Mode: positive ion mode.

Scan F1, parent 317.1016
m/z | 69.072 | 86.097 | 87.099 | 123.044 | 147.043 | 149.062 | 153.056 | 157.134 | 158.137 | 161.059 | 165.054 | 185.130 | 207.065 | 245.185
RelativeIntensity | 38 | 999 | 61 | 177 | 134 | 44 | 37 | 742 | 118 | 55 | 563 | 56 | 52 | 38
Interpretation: Low-mass fragments fit 157.134 C8H17N2O+, 123.044 C7H7O2+. Formula: undetermined. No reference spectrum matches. RT = 3.0 min

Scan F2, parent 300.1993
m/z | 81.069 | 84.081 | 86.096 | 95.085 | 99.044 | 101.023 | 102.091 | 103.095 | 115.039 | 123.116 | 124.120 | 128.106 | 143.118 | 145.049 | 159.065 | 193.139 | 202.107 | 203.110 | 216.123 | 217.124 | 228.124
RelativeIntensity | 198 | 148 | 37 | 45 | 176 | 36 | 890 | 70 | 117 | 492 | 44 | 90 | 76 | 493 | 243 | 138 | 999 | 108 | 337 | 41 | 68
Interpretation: Likely magnesium adduct ion: MgC12H31NO4Na+. RT = 3.0 min

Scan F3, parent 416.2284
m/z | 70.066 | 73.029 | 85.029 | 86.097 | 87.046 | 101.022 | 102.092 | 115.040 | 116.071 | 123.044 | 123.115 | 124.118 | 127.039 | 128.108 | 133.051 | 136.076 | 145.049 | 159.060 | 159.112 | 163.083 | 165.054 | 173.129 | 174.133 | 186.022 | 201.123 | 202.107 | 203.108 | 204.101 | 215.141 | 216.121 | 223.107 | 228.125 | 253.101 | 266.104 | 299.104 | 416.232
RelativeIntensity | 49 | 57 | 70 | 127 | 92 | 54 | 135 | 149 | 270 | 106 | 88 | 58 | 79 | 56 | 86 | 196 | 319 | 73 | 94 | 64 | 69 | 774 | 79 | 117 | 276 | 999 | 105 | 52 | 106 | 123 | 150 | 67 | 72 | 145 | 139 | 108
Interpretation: Composition C20H34NO8+; not identified further. A better scan would help confirm this. RT = 3.0 min

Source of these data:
Source given for the study: food metagenome
Acquired on: maXis
Extract: ethanol
Material: food and beverage
Method: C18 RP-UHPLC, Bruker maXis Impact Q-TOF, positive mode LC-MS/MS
Title: Global Foodomics dataset 3500
Accession: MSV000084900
